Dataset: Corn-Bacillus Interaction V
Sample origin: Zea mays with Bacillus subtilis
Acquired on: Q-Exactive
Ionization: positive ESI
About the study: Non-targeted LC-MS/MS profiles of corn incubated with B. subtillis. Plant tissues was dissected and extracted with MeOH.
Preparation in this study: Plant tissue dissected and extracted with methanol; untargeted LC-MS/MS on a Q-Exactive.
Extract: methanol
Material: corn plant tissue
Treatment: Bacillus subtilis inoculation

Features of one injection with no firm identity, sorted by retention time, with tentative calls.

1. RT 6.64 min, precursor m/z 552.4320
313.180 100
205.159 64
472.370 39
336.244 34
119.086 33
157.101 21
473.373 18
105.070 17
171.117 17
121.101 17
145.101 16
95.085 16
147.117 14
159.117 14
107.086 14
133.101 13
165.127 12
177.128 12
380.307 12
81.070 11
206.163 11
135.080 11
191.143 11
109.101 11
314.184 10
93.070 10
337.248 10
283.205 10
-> Fragments with one fitting formula: 171.117 C13H15+, 165.127 C11H17O+, 159.117 C12H15+, 157.101 C12H13+, 147.117 C11H15+, 145.101 C11H13+, 135.080 C9H11O+, 133.101 C10H13+, 121.101 C9H13+, 119.086 C9H11+, 109.101 C8H13+, 107.086 C8H11+, 105.070 C8H9+, 95.085 C7H11+, 93.070 C7H9+, 81.070 C6H9+.

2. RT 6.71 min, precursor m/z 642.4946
211.060 100 [C10H11O5+]
193.049 19 [C10H9O4+]
213.076 14 [C10H13O5+]
165.055 13 [C9H9O3+]
212.064 12
229.070 11 [C10H13O6+]
149.060 7 [C9H9O2+]
121.065 7 [C8H9O+]
183.068 6
137.060 5 [C8H9O2+]
147.046 4
323.191 4
175.041 3
211.032 3
195.068 3
341.201 3
167.072 2
325.204 2
151.040 1
231.089 1
194.055 1
447.351 1
89.060 1
-> [M+NH4]+ of C36H64O8; a weak lead is 4,6-bis(tridecoxycarbonyl)cyclohexane-1,3-dicarboxylic acid, CCCCCCCCCCCCCOC(=O)C1CC(C(=O)OCCCCCCCCCCCCC)C(C(=O)O)CC1C(=O)O or something close to it. Class: Carboxylic acids and derivatives.

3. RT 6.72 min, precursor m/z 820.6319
820.627 100 [C46H87NNaO9+ (precursor)]
317.228 12
389.207 11
117.091 6 [C6H13O2+]
124.081 6
101.071 6
102.068 6
89.061 4
168.109 4
146.096 4 [C10H12N+]
133.088 4
87.045 4 [C4H7O2+]
337.279 3
175.135 3 [C12H17N+•]
482.312 3 [C26H44NO7+]
390.219 2
177.114 2
190.122 2 [C12H16NO+]
81.071 2 [C6H9+]
80.055 2
447.355 2
361.215 2
343.206 1 [C25H27O+]
95.086 1 [C7H11+]
163.150 1
121.102 1 [C9H13+]
212.137 1
318.195 1
-> Ion formula probably C46H87NNaO9+. Another ion of the same compound would help confirm this.
